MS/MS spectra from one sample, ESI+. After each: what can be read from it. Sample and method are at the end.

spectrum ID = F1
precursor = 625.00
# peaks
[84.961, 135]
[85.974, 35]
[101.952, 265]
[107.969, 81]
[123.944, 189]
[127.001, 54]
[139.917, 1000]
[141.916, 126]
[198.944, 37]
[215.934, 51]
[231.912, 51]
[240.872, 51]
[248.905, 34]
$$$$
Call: Likely inorganic or metal-containing ion. Elutes at 0.4 min.

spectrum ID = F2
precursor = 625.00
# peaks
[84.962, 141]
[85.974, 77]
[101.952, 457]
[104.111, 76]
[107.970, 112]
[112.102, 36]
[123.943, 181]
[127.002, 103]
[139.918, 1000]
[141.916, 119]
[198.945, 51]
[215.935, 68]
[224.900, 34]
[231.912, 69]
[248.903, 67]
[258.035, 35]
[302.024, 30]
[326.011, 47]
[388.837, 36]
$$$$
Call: Likely inorganic or metal-containing ion. Elutes at 0.4 min.

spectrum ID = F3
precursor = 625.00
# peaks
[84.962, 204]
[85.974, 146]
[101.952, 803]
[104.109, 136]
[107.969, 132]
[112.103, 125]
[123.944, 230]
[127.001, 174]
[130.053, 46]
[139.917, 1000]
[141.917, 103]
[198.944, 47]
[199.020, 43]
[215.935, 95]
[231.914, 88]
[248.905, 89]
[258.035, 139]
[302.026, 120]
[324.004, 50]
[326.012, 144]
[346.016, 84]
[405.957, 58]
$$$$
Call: Likely inorganic or metal-containing ion. Elutes at 0.4 min.

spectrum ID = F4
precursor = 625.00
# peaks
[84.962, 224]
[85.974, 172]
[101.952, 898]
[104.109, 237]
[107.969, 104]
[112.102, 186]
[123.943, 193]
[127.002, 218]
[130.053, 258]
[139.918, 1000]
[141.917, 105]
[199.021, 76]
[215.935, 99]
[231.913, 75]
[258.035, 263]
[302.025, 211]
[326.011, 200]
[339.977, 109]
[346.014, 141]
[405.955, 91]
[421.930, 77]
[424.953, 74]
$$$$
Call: Likely inorganic or metal-containing ion. Elutes at 0.4 min.

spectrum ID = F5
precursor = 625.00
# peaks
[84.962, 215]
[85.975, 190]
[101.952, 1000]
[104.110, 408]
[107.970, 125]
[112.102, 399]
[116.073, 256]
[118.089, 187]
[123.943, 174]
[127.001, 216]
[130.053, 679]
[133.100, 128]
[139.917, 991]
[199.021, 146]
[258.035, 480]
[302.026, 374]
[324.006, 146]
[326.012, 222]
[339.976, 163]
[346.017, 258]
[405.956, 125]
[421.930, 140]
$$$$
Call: Likely inorganic or metal-containing ion. This scan alone may not settle the call. Elutes at 0.4 min.

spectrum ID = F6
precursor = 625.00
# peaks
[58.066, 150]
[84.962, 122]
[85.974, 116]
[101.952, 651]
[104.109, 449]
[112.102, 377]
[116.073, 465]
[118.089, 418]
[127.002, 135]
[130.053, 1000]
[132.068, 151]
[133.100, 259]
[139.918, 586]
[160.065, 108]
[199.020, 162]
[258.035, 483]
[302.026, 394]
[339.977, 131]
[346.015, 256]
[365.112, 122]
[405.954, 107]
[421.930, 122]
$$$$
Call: Likely inorganic or metal-containing ion. This scan alone may not settle the call. Elutes at 0.5 min.

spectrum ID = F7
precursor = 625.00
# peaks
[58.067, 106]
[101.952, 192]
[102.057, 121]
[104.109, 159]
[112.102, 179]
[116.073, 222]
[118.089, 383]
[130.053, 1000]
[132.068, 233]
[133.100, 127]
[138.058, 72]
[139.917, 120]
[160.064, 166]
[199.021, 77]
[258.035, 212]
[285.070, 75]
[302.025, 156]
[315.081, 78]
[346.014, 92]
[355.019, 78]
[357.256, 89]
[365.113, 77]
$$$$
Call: Likely inorganic or metal-containing ion. This scan alone may not settle the call. Elutes at 0.5 min.

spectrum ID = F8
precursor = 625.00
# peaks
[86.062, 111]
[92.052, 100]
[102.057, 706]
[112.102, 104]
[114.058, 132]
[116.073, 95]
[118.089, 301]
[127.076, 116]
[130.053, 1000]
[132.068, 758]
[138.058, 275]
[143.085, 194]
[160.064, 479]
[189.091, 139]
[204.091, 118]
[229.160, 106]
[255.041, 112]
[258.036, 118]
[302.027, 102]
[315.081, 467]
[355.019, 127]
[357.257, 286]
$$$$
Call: Likely inorganic or metal-containing ion. This scan alone may not settle the call. Elutes at 0.5 min.

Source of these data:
Source given for the study: cover crops
This injection: material: root exudate; method: UPLC T3 column, positive mode, Q-TOF DIA; setting: hydroponic
Title: CoverCrop RootExudates LCMS/MS DIA
